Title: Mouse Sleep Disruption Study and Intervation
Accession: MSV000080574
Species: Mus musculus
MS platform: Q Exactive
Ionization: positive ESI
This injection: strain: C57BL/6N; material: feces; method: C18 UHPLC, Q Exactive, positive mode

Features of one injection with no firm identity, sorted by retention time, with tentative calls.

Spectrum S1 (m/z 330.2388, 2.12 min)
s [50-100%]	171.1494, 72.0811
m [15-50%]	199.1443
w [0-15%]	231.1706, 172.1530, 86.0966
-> Ion C16H32N3O4+, likely [M+H]+ of C16H31N3O4; structure open. Estimated probability 0.99.
Peak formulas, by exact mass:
- m/z 72.0811 C4H10N+
- m/z 86.0966 C5H12N+
- m/z 171.1494 C9H19N2O+
- m/z 199.1443 C10H19N2O2+
- m/z 231.1706 C11H23N2O3+ (loss of C5H9NO)
Ranked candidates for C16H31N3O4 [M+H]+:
- Val-Val-Leu, CC(C)CC(NC(=O)C(NC(=O)C(N)C(C)C)C(C)C)C(=O)O: 0.29
- Val-Val-Ile, CCC(C)C(NC(=O)C(NC(=O)C(N)C(C)C)C(C)C)C(=O)O: 0.18
- none of these: 0.53

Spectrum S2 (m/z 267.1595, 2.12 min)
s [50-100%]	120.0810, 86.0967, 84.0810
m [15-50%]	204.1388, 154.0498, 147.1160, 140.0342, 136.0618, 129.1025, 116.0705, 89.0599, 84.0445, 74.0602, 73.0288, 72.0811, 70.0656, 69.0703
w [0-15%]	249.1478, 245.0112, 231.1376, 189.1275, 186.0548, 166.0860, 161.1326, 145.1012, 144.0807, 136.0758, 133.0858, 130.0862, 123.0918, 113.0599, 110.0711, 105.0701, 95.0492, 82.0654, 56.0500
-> Neutral losses: 2 H2O to 231.1376. Small ions: 161.1326 C12H17+, 145.1012 C11H13+, 144.0807 C10H10N+, 123.0918 C7H11N2+, 116.0705 C5H10NO2+, 110.0711 C5H8N3+, 105.0701 C8H9+, 89.0599 C4H9O2+, 86.0967 C5H12N+, 84.0810 C5H10N+, 82.0654 C5H8N+, 74.0602 C3H8NO+, 73.0288 C3H5O2+, 72.0811 C4H10N+, 70.0656 C4H8N+, 69.0703 C5H9+, 56.0500 C3H6N+. Often a marker: 89.0599 (polyethylene glycol unit), 86.0967 (leucine or isoleucine immonium), 84.0810 (lysine or pipecolate immonium); isomers are possible.

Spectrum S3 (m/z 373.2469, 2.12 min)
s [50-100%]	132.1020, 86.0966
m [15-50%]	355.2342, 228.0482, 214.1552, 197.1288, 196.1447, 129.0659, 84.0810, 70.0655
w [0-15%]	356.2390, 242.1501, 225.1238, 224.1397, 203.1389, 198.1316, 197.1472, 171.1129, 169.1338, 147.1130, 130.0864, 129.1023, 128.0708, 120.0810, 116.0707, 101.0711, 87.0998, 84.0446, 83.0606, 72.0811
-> Small ions: 147.1130 C6H15N2O2+, 129.0659 C5H9N2O2+, 116.0707 C5H10NO2+, 101.0711 C4H9N2O+, 86.0966 C5H12N+, 84.0810 C5H10N+, 84.0446 C4H6NO+, 83.0606 C4H7N2+, 72.0811 C4H10N+, 70.0655 C4H8N+. Often a marker: 86.0966 (leucine or isoleucine immonium), 84.0810 (lysine or pipecolate immonium), 70.0655 (proline immonium); isomers are possible. Formula candidates: C17H33N4O5+, score 0.24.

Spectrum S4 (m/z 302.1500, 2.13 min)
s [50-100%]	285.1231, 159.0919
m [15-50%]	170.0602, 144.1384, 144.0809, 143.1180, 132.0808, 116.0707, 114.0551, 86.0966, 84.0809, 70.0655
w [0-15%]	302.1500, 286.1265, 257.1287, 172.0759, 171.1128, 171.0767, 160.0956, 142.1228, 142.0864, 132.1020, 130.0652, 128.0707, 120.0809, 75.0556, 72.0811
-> [M+H]+ of C16H19N3O3; probably trp-pro, NC(Cc1c[nH]c2ccccc12)C(=O)N1CCCC1C(=O)O or a near isomer. Likely class: Carboxylic acids and derivatives. Estimated probability 0.80.
Peak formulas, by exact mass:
- m/z 70.0655 C4H8N+
- m/z 72.0811 C4H10N+
- m/z 75.0556 C2H7N2O+
- m/z 84.0809 C5H10N+
- m/z 86.0966 C5H12N+
- m/z 114.0551 C5H8NO2+
- m/z 116.0707 C5H10NO2+
- m/z 128.0707 C6H10NO2+
- m/z 130.0652 C9H8N+
- m/z 132.0808 C9H10N+
- m/z 132.1020 C6H14NO2+
- m/z 142.0864 C7H12NO2+
- m/z 142.1228 C8H16NO+
- m/z 143.1180 C7H15N2O+
- m/z 144.0809 C10H10N+
- m/z 159.0919 C10H11N2+
- m/z 170.0602 C11H8NO+
- m/z 171.0767 C7H11N2O3+
- m/z 171.1128 C8H15N2O2+
- m/z 172.0759 C11H10NO+
- m/z 257.1287 C15H17N2O2+ (loss of CH3NO)
- m/z 285.1231 C16H17N2O3+ (loss of NH3)
- m/z 302.1500 C16H20N3O3+ (precursor)
Ranked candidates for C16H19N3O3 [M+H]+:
- trp-pro, NC(Cc1c[nH]c2ccccc12)C(=O)N1CCCC1C(=O)O: 0.80
- none of these: 0.20

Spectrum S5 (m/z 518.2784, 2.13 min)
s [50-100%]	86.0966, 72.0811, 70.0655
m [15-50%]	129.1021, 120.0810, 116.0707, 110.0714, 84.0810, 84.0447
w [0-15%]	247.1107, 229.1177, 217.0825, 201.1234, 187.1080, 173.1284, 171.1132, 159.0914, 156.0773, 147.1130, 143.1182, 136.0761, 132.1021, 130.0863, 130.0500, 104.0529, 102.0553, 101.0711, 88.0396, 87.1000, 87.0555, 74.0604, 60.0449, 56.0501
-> Ion formula probably C22H40N5O9+. Another ion of the same compound would help confirm this. Estimated probability 0.55.
Peak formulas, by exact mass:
- m/z 56.0501 C3H6N+
- m/z 60.0449 C2H6NO+
- m/z 70.0655 C4H8N+
- m/z 72.0811 C4H10N+
- m/z 74.0604 C3H8NO+
- m/z 84.0447 C4H6NO+
- m/z 84.0810 C5H10N+
- m/z 86.0966 C5H12N+
- m/z 87.0555 C3H7N2O+
- m/z 88.0396 C3H6NO2+
- m/z 101.0711 C4H9N2O+
- m/z 102.0553 C4H8NO2+
- m/z 110.0714 C5H8N3+
- m/z 116.0707 C5H10NO2+
- m/z 130.0500 C5H8NO3+
- m/z 132.1021 C6H14NO2+
- m/z 136.0761 C8H10NO+
- m/z 143.1182 C7H15N2O+
- m/z 147.1130 C6H15N2O2+
- m/z 156.0773 C6H10N3O2+
- m/z 159.0914 C10H11N2+
- m/z 171.1132 C8H15N2O2+
- m/z 173.1284 C8H17N2O2+
- m/z 187.1080 C8H15N2O3+
- m/z 201.1234 C9H17N2O3+
- m/z 217.0825 C8H13N2O5+
- m/z 229.1177 C10H17N2O4+

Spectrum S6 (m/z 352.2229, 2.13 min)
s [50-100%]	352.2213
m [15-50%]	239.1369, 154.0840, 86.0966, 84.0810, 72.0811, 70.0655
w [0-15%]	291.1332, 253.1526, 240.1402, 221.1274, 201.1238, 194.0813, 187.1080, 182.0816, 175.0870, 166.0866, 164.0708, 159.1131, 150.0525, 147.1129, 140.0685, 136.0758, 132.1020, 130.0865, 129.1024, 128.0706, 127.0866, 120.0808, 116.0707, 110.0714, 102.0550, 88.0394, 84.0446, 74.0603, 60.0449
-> Ion C16H31N3NaO4+, likely [M+Na]+ of C16H31N3O4; structure open. Estimated probability 0.74.
Peak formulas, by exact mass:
- m/z 60.0449 C2H6NO+
- m/z 70.0655 C4H8N+
- m/z 72.0811 C4H10N+
- m/z 74.0603 C3H8NO+
- m/z 84.0446 C4H6NO+
- m/z 84.0810 C5H10N+
- m/z 86.0966 C5H12N+
- m/z 88.0394 C3H6NO2+
- m/z 102.0550 C4H8NO2+
- m/z 110.0714 C5H8N3+
- m/z 116.0707 C5H10NO2+
- m/z 127.0866 C6H11N2O+
- m/z 128.0706 C6H10NO2+
- m/z 132.1020 C6H14NO2+
- m/z 136.0758 C8H10NO+
- m/z 140.0685 C5H11NNaO2+
- m/z 147.1129 C6H15N2O2+
- m/z 150.0525 C6H9NNaO2+
- m/z 154.0840 C6H13NNaO2+
- m/z 159.1131 C7H15N2O2+
- m/z 164.0708 C9H10NO2+
- m/z 166.0866 C9H12NO2+
- m/z 175.0870 C10H11N2O+
- m/z 182.0816 C9H12NO3+
- m/z 187.1080 C8H15N2O3+
- m/z 201.1238 C9H17N2O3+
- m/z 221.1274 C10H18N2NaO2+
- m/z 239.1369 C10H20N2NaO3+
- m/z 253.1526 C11H22N2NaO3+ (loss of C5H9NO)
- m/z 352.2213 C16H31N3NaO4+ (precursor)
Ranked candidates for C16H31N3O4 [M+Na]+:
- Val-Val-Ile, CCC(C)C(NC(=O)C(NC(=O)C(N)C(C)C)C(C)C)C(=O)O: 0.10
- Val-Val-Leu, CC(C)CC(NC(=O)C(NC(=O)C(N)C(C)C)C(C)C)C(=O)O: 0.03
- none of these: 0.87

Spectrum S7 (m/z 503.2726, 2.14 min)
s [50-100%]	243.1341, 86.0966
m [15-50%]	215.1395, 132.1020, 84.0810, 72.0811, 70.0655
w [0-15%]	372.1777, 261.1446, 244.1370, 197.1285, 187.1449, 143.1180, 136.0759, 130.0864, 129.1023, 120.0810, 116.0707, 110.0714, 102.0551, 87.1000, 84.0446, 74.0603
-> Ion C22H39N4O9+, likely [M+H]+ of C22H38N4O9; structure open. Estimated probability 0.74.
Peak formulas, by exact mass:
- m/z 70.0655 C4H8N+
- m/z 72.0811 C4H10N+
- m/z 74.0603 C3H8NO+
- m/z 84.0446 C4H6NO+
- m/z 84.0810 C5H10N+
- m/z 86.0966 C5H12N+
- m/z 102.0551 C4H8NO2+
- m/z 110.0714 C5H8N3+
- m/z 116.0707 C5H10NO2+
- m/z 132.1020 C6H14NO2+
- m/z 136.0759 C8H10NO+
- m/z 143.1180 C7H15N2O+
- m/z 187.1449 C9H19N2O2+
- m/z 197.1285 C10H17N2O2+
- m/z 215.1395 C10H19N2O3+
- m/z 243.1341 C11H19N2O4+
- m/z 261.1446 C11H21N2O5+
- m/z 372.1777 C16H26N3O7+
Ranked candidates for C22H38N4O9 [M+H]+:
- CC(C)CC(N)C(=O)NC(CCC(=O)O)C(=O)NC(CCC(=O)O)C(=O)NC(CC(C)C)C(=O)O: 0.13
- none of these: 0.87

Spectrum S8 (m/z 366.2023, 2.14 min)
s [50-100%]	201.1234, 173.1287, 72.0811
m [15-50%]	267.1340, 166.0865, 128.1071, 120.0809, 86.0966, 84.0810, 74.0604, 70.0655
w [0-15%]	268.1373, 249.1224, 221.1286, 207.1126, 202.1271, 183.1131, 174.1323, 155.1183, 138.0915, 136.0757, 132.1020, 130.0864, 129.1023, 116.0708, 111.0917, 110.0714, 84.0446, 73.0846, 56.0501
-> [M+H]+ of C18H27N3O5; a weak lead is Ser-Ile-Phe, CCC(C)C(NC(=O)C(N)CO)C(=O)NC(Cc1ccccc1)C(=O)O or something close to it. Estimated probability 0.51.
Peak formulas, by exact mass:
- m/z 56.0501 C3H6N+
- m/z 70.0655 C4H8N+
- m/z 72.0811 C4H10N+
- m/z 74.0604 C3H8NO+
- m/z 84.0446 C4H6NO+
- m/z 84.0810 C5H10N+
- m/z 86.0966 C5H12N+
- m/z 110.0714 C5H8N3+
- m/z 111.0917 C6H11N2+
- m/z 116.0708 C5H10NO2+
- m/z 128.1071 C7H14NO+
- m/z 132.1020 C6H14NO2+
- m/z 136.0757 C8H10NO+
- m/z 138.0915 C8H12NO+
- m/z 155.1183 C8H15N2O+
- m/z 166.0865 C9H12NO2+
- m/z 173.1287 C8H17N2O2+
- m/z 183.1131 C9H15N2O2+
- m/z 201.1234 C9H17N2O3+
- m/z 207.1126 C11H15N2O2+
- m/z 221.1286 C12H17N2O2+
- m/z 249.1224 C13H17N2O3+
- m/z 267.1340 C13H19N2O4+ (loss of C5H9NO)

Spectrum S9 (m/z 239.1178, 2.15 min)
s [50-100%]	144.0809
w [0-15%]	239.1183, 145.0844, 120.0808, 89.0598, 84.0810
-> Ion formula probably C15H15N2O+. Estimated probability 0.62.
Peak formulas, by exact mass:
- m/z 84.0810 C5H10N+
- m/z 144.0809 C10H10N+ (loss of C5H5NO)
- m/z 239.1183 C15H15N2O+ (precursor)
Ranked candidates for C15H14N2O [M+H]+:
- O=c1ccccn1CCc1c[nH]c2ccccc12 (in silico): 0.11
- 1-[2-(1H-indol-3-yl)ethyl]pyrrole-2-carbaldehyde, O=Cc1cccn1CCc1c[nH]c2ccccc12: 0.05
- none of these: 0.84

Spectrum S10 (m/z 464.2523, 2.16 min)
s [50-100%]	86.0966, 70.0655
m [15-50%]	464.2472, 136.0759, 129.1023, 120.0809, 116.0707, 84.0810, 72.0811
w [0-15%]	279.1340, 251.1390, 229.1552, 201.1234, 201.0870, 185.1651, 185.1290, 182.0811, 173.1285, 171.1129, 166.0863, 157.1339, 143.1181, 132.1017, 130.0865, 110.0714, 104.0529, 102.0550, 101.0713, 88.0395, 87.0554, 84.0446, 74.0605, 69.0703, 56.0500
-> Small ions: 116.0707 C5H10NO2+, 102.0550 C4H8NO2+, 101.0713 C4H9N2O+, 87.0554 C3H7N2O+, 86.0966 C5H12N+, 84.0810 C5H10N+, 84.0446 C4H6NO+, 74.0605 C3H8NO+, 72.0811 C4H10N+, 70.0655 C4H8N+, 56.0500 C3H6N+. Often a marker: 86.0966 (leucine or isoleucine immonium), 84.0810 (lysine or pipecolate immonium), 70.0655 (proline immonium); isomers are possible.

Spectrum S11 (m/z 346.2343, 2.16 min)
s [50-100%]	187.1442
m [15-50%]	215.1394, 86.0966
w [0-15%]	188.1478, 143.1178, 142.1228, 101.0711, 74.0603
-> [M+H]+ of C16H31N3O5; a weak lead is Thr-Leu-Ile, CCC(C)C(NC(=O)C(CC(C)C)NC(=O)C(N)C(C)O)C(=O)O or something close to it. Estimated probability 0.52.
Peak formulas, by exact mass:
- m/z 74.0603 C3H8NO+
- m/z 86.0966 C5H12N+
- m/z 101.0711 C4H9N2O+
- m/z 142.1228 C8H16NO+
- m/z 143.1178 C7H15N2O+
- m/z 187.1442 C9H19N2O2+
- m/z 215.1394 C10H19N2O3+
Ranked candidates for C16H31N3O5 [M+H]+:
- Thr-Ile-Ile, CCC(C)C(NC(=O)C(NC(=O)C(N)C(C)O)C(C)CC)C(=O)O: 0.13
- Thr-Ile-Leu, CCC(C)C(NC(=O)C(N)C(C)O)C(=O)NC(CC(C)C)C(=O)O: 0.07
- Thr-Leu-Ile, CCC(C)C(NC(=O)C(CC(C)C)NC(=O)C(N)C(C)O)C(=O)O: 0.05
- none of these: 0.75

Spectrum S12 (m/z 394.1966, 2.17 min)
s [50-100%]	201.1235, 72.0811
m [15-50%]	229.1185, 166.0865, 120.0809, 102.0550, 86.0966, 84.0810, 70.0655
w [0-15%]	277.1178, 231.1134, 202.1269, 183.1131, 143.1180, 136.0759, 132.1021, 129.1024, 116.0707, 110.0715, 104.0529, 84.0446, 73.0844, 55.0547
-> [M+H]+ of C19H27N3O6; a weak lead is Val-Glu-Phe, CC(C)C(N)C(=O)NC(CCC(=O)O)C(=O)NC(Cc1ccccc1)C(=O)O or something close to it. Likely class: Carboxylic acids and derivatives. Estimated probability 0.69.
Peak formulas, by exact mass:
- m/z 55.0547 C4H7+
- m/z 70.0655 C4H8N+
- m/z 72.0811 C4H10N+
- m/z 84.0446 C4H6NO+
- m/z 84.0810 C5H10N+
- m/z 86.0966 C5H12N+
- m/z 102.0550 C4H8NO2+
- m/z 110.0715 C5H8N3+
- m/z 116.0707 C5H10NO2+
- m/z 132.1021 C6H14NO2+
- m/z 136.0759 C8H10NO+
- m/z 143.1180 C7H15N2O+
- m/z 166.0865 C9H12NO2+
- m/z 183.1131 C9H15N2O2+
- m/z 201.1235 C9H17N2O3+
- m/z 229.1185 C10H17N2O4+
- m/z 231.1134 C13H15N2O2+
- m/z 277.1178 C14H17N2O4+
Ranked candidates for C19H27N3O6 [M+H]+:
- Val-Glu-Phe, CC(C)C(N)C(=O)NC(CCC(=O)O)C(=O)NC(Cc1ccccc1)C(=O)O: 0.69
- none of these: 0.31

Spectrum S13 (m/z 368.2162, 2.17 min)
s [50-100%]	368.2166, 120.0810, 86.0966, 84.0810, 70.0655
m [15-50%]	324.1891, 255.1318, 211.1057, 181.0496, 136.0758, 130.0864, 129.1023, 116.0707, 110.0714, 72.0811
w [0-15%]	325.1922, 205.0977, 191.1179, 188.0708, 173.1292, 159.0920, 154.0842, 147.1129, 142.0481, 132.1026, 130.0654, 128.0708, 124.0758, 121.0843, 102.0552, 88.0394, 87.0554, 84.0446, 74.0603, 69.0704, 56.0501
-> Ion C16H31N3NaO5+, likely [M+Na]+ of C16H31N3O5; structure open. Estimated probability 0.89.
Peak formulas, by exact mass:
- m/z 56.0501 C3H6N+
- m/z 69.0704 C5H9+
- m/z 70.0655 C4H8N+
- m/z 72.0811 C4H10N+
- m/z 74.0603 C3H8NO+
- m/z 84.0446 C4H6NO+
- m/z 84.0810 C5H10N+
- m/z 86.0966 C5H12N+
- m/z 87.0554 C3H7N2O+
- m/z 88.0394 C3H6NO2+
- m/z 102.0552 C4H8NO2+
- m/z 110.0714 C5H8N3+
- m/z 116.0707 C5H10NO2+
- m/z 124.0758 C7H10NO+
- m/z 128.0708 C6H10NO2+
- m/z 130.0654 C9H8N+
- m/z 132.1026 C6H14NO2+
- m/z 136.0758 C8H10NO+
- m/z 142.0481 C4H9NNaO3+
- m/z 147.1129 C6H15N2O2+
- m/z 154.0842 C6H13NNaO2+
- m/z 159.0920 C10H11N2+
- m/z 181.0496 C9H9O4+
- m/z 188.0708 C11H10NO2+
- m/z 191.1179 C11H15N2O+
- m/z 211.1057 C8H16N2NaO3+
- m/z 255.1318 C10H20N2NaO4+
- m/z 324.1891 C14H27N3NaO4+ (loss of C2H4O)
- m/z 368.2166 C16H31N3NaO5+ (precursor)

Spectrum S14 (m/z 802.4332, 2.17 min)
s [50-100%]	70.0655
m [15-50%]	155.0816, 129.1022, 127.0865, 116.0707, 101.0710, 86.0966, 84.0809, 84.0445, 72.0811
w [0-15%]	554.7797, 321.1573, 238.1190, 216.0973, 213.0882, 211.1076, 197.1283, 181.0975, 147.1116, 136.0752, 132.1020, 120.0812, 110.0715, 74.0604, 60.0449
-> Small ions: 116.0707 C5H10NO2+, 101.0710 C4H9N2O+, 86.0966 C5H12N+, 84.0809 C5H10N+, 84.0445 C4H6NO+, 74.0604 C3H8NO+, 72.0811 C4H10N+, 70.0655 C4H8N+, 60.0449 C2H6NO+. Often a marker: 86.0966 (leucine or isoleucine immonium), 84.0809 (lysine or pipecolate immonium), 84.0445 (glutamate or glutamine fragment); isomers are possible.

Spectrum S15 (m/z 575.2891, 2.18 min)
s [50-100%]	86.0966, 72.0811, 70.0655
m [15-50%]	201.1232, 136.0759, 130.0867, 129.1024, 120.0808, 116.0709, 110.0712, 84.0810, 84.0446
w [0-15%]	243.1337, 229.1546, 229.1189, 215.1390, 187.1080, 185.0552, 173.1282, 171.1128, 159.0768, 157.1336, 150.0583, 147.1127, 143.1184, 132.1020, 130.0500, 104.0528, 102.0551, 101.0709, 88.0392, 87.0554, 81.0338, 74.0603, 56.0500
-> Ion formula probably C24H43N6O8S+. Another ion of the same compound would help confirm this. Estimated probability 0.77.
Peak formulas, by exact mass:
- m/z 56.0500 C3H6N+
- m/z 70.0655 C4H8N+
- m/z 72.0811 C4H10N+
- m/z 74.0603 C3H8NO+
- m/z 81.0338 C5H5O+
- m/z 84.0446 C4H6NO+
- m/z 84.0810 C5H10N+
- m/z 86.0966 C5H12N+
- m/z 87.0554 C3H7N2O+
- m/z 88.0392 C3H6NO2+
- m/z 101.0709 C4H9N2O+
- m/z 102.0551 C4H8NO2+
- m/z 104.0528 C4H10NS+
- m/z 110.0712 C5H8N3+
- m/z 116.0709 C5H10NO2+
- m/z 130.0500 C5H8NO3+
- m/z 132.1020 C6H14NO2+
- m/z 136.0759 C8H10NO+
- m/z 143.1184 C7H15N2O+
- m/z 147.1127 C6H15N2O2+
- m/z 150.0583 C5H12NO2S+
- m/z 157.1336 C8H17N2O+
- m/z 159.0768 C6H11N2O3+
- m/z 171.1128 C8H15N2O2+
- m/z 173.1282 C8H17N2O2+
- m/z 185.0552 C7H9N2O4+
- m/z 187.1080 C8H15N2O3+
- m/z 201.1232 C9H17N2O3+
- m/z 215.1390 C10H19N2O3+
- m/z 229.1546 C11H21N2O3+
- m/z 243.1337 C11H19N2O4+
